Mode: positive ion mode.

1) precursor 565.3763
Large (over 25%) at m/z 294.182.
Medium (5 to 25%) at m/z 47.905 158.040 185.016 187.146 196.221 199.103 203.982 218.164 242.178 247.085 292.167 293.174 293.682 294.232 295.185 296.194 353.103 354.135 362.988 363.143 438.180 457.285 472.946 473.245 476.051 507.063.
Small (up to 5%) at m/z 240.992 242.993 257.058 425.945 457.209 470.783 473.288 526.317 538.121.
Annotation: Tentative composition C36H50N2NaO2+. Another ion of the same compound would help confirm this. Elutes at 378 s.
Peak assignments: 294.182 C18H25NNaO+

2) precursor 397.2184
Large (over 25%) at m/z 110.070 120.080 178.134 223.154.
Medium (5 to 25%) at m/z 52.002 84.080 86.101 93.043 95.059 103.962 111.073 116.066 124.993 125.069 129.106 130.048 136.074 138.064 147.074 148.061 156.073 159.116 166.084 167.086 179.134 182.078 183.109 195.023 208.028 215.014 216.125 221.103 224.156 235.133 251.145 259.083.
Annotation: [M+H]+ of C17H28N6O5; a weak lead is CC(C)CC(NC(=O)C(N)Cc1cnc[nH]1)C(=O)NC(CCC(N)=O)C(=O)O or something close to it. Class: Polypeptides. A better scan would help confirm this. Elutes at 27 s.
Structure candidates for C17H28N6O5 [M+H]+, most likely first: CC(C)CC(NC(=O)C(N)Cc1cnc[nH]1)C(=O)NC(CCC(N)=O)C(=O)O 0.09; CCC(C)C(NC(=O)C(N)Cc1cnc[nH]1)C(=O)NC(CCC(N)=O)C(=O)O 0.03; other 0.88
Peak assignments: 251.145 C7H19N6O4+; 221.103 C10H13N4O2+; 183.109 C4H15N4O4+; 182.078 C4H12N3O5+; 178.134 C10H16N3+; 167.086 C13H11+; 159.116 C12H15+; 120.080 C8H10N+; 110.070 C5H8N3+; 95.059 C5H7N2+; 93.043 C5H5N2+; 84.080 C5H10N+

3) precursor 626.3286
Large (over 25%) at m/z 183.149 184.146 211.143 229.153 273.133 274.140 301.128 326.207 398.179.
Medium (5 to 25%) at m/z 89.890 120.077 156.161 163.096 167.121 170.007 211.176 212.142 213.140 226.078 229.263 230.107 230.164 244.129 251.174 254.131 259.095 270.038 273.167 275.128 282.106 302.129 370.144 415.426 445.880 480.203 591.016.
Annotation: C31H44N7O7+; most likely C31H43N7O7 as [M+H]+. No structure assigned. A better scan would help confirm this. Elutes at 294 s.
Peak assignments: 370.144 C13H20N7O6+; 282.106 C12H16N3O5+; 251.174 C14H23N2O2+; 230.164 C14H20N3+; 229.263 C14H33N2+; 212.142 C15H18N+; 211.143 C11H19N2O2+; 183.149 C10H19N2O+; 170.007 C6H4NO5+; 163.096 C7H15O4+

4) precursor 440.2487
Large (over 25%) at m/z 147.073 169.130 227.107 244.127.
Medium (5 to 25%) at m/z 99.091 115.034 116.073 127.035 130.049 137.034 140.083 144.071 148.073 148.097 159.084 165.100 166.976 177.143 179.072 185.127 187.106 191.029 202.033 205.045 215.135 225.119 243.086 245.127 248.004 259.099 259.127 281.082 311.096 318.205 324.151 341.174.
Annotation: Low-mass fragments fit 130.049 C5H8NO3+, 99.091 C5H11N2+. No formula scored well. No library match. Elutes at 89 s.

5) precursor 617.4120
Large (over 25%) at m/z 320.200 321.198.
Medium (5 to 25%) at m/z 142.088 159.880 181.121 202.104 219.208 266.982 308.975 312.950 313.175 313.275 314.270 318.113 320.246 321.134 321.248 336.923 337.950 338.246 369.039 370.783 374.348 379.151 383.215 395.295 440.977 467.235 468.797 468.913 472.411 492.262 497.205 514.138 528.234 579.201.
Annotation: Tentative composition C40H54N2NaO2+. Another ion of the same compound would help confirm this. Elutes at 397 s.

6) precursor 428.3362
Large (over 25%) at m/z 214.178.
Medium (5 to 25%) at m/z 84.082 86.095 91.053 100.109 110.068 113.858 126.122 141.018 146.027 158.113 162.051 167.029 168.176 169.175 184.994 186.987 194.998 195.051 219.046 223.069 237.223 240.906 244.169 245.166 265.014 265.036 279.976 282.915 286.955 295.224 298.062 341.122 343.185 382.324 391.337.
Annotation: Tentative composition C24H46NO5+. Elutes at 331 s.

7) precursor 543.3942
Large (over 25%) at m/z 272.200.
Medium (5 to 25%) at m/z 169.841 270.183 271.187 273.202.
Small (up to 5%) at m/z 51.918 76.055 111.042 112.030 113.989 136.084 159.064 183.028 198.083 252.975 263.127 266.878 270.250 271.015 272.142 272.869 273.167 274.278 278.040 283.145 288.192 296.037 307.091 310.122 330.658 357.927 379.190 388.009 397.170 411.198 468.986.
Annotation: Tentative composition C36H51N2O2+. A better scan would help confirm this. Elutes at 381 s.
Peak assignments: 272.200 C18H26NO+; 272.142 C20H18N+; 270.183 C18H24NO+

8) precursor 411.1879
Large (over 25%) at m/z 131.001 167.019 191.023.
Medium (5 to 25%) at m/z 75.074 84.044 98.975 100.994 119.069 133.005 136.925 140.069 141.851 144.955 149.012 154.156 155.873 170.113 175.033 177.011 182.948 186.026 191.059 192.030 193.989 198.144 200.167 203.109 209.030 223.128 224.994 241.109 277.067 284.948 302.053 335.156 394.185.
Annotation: Low-mass fragments fit 119.069 C5H11O3+, 84.044 C4H6NO+. No formula scored well. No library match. Elutes at 315 s.

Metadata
Species: Pseudomonas aeruginosa
MS platform: maXis
Preparation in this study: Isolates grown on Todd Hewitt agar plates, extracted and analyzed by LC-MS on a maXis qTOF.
Medium: Todd Hewitt agar
Material: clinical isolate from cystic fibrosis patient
Data set: CF Strains Todd Hewitt Agar
